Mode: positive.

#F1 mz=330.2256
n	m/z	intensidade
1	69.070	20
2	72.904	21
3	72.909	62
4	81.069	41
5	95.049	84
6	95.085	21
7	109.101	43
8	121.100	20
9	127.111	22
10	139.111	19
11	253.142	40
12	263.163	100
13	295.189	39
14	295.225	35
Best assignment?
Likely formula C17H28O5 ([M+NH4]+, ion C17H32NO5+). Confidence 0.85. Eluted at 8.0 min.
Peaks: 69.070 = C5H9+; 81.069 = C6H9+; 95.049 = C6H7O+; 95.085 = C7H11+; 109.101 = C8H13+; 121.100 = C9H13+; 127.111 = C8H15O+; 139.111 = C9H15O+; 253.142 = C14H21O4+; 263.163 = C16H23O3+; 295.189 = C17H27O4+

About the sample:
Listed for the study as a whole: environmental samples, Synechococcus
MS platform: Q Exactive Plus
Preparation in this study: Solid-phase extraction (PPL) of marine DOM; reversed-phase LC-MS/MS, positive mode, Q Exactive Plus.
Material: algal extract
Method: positive mode MS2, Q Exactive Plus
Dataset: DOM Inter-Laboratory-LCMS-2021-Lab030
Keywords: DOM, Interlab study
